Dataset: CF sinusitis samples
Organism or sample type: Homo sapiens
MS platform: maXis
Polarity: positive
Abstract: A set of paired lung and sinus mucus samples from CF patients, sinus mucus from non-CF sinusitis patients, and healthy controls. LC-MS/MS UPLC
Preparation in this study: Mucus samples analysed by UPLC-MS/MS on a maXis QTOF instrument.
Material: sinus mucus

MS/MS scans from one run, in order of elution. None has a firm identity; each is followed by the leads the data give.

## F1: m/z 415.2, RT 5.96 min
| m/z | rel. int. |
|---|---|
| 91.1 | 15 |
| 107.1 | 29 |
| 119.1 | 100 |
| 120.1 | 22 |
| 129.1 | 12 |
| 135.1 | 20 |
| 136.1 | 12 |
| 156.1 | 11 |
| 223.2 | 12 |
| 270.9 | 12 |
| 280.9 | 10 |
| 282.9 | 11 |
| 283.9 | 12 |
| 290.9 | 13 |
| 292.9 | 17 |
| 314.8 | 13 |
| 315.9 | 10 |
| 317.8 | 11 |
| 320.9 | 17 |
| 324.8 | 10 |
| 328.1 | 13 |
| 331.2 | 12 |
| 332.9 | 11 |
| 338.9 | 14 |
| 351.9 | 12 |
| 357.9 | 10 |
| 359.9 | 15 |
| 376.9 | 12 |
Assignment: Tentative composition C22H32NaO6+. A better scan would help confirm this.

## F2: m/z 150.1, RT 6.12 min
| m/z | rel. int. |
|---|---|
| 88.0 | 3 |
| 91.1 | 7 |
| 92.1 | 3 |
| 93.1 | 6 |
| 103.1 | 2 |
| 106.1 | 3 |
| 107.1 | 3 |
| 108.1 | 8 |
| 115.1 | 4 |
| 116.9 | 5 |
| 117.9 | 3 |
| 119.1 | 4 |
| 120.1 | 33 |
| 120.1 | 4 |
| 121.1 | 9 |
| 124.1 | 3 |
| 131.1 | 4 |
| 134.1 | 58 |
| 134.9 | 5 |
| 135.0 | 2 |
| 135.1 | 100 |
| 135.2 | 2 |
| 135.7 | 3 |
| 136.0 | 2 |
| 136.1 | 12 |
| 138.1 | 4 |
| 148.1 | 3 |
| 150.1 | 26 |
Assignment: Ion formula C10H16N+; adduct and structure open. Class: Pyridines and derivatives. A better scan would help confirm this. (p = 0.93)

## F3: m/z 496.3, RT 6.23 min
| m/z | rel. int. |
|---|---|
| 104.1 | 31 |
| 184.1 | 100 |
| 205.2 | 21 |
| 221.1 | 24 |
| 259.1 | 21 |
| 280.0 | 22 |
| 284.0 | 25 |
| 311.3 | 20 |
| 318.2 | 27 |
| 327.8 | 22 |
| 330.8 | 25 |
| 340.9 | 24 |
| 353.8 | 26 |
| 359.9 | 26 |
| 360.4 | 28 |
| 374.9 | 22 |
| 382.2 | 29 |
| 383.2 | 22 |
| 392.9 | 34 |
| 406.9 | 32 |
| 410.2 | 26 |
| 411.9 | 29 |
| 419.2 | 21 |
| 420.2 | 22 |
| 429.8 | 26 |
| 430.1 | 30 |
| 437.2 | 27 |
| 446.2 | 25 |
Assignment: Ion formula C24H51NO7P+; adduct and structure open. A better scan would help confirm this.

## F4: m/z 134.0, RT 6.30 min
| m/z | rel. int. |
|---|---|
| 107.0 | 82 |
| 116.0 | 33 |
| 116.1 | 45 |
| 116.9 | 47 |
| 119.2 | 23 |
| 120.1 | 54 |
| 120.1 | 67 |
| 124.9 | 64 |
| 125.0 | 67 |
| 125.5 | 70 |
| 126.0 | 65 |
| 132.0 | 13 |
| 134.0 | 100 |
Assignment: Likely inorganic or metal-containing ion. A better scan would help confirm this. (p = 0.63)

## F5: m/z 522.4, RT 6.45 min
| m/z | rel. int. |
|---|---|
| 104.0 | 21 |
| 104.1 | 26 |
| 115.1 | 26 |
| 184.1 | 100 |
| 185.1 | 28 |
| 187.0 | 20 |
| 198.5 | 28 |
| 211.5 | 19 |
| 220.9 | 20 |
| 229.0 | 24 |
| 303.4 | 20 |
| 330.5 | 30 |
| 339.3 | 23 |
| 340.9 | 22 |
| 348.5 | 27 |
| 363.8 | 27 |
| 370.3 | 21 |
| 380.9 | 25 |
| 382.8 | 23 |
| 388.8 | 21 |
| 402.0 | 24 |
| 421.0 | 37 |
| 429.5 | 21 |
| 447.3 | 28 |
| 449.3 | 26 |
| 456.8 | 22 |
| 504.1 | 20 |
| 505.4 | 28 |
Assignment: Ion formula C26H53NO7P+; adduct and structure open. A better scan would help confirm this.

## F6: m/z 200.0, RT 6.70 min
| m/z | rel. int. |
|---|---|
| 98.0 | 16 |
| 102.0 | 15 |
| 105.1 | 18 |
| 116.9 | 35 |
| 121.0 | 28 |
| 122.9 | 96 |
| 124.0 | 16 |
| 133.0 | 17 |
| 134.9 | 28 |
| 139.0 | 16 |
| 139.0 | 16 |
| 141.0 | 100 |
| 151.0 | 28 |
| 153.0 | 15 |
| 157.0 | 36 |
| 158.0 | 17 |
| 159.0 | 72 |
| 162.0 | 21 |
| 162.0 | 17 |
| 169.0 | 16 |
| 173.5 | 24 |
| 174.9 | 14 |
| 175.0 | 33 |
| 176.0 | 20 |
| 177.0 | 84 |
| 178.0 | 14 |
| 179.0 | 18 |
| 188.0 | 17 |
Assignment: Tentative composition C4H11NO2PS2+. A better scan would help confirm this.

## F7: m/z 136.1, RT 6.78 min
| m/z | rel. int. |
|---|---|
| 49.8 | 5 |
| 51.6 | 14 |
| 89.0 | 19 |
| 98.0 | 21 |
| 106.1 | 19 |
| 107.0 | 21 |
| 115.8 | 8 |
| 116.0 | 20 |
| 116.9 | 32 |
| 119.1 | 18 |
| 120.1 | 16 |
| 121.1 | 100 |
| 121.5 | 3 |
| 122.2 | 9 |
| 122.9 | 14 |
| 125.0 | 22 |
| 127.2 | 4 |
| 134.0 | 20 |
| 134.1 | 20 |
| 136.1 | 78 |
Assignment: Ion formula C9H14N+; adduct and structure open. A better scan would help confirm this.

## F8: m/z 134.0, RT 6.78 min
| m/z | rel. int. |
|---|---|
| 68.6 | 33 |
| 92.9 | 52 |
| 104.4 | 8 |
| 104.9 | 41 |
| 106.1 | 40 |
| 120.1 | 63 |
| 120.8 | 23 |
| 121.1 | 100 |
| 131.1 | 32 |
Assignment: Likely inorganic or metal-containing ion. A better scan would help confirm this. (p = 0.68)

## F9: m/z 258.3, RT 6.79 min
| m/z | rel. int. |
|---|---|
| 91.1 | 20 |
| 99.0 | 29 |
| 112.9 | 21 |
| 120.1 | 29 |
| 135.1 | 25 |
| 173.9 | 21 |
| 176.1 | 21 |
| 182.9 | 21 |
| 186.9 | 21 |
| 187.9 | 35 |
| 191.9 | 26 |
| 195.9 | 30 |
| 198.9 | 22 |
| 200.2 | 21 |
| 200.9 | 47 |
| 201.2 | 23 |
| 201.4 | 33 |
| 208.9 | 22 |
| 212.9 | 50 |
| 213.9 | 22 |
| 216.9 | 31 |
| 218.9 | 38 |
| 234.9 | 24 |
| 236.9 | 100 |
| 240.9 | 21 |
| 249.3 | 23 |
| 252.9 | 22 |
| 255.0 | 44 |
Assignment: Tentative composition C16H36NO+. A better scan would help confirm this.

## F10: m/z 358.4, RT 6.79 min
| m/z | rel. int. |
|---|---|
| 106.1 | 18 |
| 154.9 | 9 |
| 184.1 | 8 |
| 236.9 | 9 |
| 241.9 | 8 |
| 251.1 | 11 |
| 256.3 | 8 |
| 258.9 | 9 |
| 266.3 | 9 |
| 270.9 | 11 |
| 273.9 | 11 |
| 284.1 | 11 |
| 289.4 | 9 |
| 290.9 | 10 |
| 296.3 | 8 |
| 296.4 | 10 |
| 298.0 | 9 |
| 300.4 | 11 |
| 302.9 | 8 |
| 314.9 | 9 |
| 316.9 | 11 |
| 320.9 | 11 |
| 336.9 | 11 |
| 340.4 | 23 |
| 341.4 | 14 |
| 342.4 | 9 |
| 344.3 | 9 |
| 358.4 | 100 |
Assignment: Tentative composition C22H48NO2+. A better scan would help confirm this.

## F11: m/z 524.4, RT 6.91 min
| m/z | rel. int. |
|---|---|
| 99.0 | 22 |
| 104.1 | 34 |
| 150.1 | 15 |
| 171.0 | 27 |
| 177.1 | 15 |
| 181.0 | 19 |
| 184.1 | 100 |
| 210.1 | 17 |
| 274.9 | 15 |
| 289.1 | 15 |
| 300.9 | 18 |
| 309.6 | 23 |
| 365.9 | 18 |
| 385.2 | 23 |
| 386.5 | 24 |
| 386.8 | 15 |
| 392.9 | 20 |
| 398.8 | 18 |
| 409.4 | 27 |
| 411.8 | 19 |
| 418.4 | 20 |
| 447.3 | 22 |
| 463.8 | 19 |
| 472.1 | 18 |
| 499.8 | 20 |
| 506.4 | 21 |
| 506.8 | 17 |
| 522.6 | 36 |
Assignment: Tentative composition C26H55NO7P+. A better scan would help confirm this.

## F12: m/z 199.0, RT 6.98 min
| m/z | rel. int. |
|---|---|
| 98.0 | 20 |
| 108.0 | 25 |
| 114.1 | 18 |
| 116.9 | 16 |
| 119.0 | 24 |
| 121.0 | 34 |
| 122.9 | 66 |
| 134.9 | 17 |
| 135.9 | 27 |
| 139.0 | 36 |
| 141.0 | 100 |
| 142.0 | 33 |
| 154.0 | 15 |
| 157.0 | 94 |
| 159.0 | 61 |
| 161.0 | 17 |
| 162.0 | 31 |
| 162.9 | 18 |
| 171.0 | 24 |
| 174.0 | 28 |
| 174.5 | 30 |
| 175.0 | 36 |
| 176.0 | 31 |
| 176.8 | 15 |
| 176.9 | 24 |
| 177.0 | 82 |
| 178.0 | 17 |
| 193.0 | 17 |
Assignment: Likely inorganic or metal-containing ion. A better scan would help confirm this. (p = 0.68)

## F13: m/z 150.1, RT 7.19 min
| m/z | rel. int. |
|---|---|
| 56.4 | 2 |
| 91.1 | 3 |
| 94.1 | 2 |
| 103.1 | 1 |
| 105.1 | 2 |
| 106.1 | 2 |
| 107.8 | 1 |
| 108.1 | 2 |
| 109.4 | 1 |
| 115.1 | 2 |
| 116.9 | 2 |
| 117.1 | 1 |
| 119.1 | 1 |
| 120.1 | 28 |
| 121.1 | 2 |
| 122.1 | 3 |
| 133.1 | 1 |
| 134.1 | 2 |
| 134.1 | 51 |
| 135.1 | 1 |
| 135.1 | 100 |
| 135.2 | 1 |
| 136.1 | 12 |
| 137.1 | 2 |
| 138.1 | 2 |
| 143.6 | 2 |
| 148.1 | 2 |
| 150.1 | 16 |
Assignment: Ion formula C10H16N+; adduct and structure open. Class: Pyridines and derivatives. A better scan would help confirm this. (p = 0.94)

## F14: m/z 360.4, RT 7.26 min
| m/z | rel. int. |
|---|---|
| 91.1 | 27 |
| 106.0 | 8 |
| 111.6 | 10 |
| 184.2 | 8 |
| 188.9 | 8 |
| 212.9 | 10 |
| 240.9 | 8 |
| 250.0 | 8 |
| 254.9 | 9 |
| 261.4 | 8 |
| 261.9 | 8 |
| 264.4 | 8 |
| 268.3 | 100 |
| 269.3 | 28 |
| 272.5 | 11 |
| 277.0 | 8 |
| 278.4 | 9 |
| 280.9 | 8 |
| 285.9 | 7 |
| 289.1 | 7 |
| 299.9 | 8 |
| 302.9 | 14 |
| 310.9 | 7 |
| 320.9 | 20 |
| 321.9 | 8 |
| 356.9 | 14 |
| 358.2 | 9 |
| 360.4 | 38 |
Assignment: [M]+ of C25H46N; a weak lead is Cetalkonium, CCCCCCCCCCCCCCCC[N+](C)(C)Cc1ccccc1 or something close to it. Class: Benzene and substituted derivatives. A better scan would help confirm this. (p = 0.56).
Candidates for C25H46N [M]+, with the chance of each: Cetalkonium, CCCCCCCCCCCCCCCC[N+](C)(C)Cc1ccccc1 (0.56); none of these (0.44)

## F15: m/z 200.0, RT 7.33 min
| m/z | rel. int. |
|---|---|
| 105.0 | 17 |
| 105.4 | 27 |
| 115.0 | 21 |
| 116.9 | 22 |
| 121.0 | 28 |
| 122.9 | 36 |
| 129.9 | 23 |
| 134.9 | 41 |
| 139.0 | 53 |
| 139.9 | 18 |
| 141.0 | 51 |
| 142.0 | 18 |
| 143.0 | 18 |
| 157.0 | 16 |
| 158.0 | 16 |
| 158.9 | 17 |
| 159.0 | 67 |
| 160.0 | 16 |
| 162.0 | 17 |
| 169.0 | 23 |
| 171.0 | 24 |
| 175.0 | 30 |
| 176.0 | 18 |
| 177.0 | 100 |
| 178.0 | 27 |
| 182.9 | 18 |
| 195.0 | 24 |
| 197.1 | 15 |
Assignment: Likely inorganic or metal-containing ion. A better scan would help confirm this. (p = 0.77)

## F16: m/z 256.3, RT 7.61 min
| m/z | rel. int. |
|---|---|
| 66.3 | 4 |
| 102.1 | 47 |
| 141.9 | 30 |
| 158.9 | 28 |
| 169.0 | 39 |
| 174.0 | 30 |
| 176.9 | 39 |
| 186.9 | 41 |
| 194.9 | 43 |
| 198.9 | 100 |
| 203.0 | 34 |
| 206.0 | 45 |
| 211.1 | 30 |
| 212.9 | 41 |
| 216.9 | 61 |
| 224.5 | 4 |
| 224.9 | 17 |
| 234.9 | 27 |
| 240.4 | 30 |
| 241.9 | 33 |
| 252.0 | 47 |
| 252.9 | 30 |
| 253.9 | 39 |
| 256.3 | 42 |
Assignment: Tentative composition C16H34NO+. A better scan would help confirm this.

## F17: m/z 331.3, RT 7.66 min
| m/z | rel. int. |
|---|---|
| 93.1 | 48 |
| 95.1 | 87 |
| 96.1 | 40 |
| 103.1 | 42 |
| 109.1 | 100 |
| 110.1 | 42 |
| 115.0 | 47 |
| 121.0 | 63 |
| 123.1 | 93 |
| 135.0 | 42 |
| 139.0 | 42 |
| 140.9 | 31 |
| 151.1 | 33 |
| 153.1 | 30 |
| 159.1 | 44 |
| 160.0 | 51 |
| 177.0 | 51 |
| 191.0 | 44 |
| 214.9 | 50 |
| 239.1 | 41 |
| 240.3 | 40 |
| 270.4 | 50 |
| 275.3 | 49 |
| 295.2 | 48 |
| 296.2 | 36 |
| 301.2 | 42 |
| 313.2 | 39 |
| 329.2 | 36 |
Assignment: Tentative composition C19H39O4+. A better scan would help confirm this.

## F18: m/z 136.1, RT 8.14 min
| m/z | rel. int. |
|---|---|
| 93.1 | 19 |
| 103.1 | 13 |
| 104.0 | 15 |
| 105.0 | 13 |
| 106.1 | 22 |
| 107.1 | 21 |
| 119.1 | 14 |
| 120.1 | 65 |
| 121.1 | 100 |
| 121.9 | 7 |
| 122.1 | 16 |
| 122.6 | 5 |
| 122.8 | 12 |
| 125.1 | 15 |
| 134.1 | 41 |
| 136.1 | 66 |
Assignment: Tentative composition C9H14N+. A better scan would help confirm this. (p = 0.79)

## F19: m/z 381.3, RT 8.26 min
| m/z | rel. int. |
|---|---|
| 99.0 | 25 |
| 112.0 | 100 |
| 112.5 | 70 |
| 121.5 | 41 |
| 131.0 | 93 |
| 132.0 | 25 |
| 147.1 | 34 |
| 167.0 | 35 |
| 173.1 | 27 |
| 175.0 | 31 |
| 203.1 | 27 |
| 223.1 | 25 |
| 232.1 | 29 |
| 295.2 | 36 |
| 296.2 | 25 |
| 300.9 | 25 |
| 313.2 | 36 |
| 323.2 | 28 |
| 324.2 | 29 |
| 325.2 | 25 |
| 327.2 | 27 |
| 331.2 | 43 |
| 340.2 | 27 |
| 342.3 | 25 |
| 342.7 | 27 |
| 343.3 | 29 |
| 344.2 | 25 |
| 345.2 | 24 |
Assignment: Ion formula C21H42NaO4+; adduct and structure open. Another ion of the same compound would help confirm this.
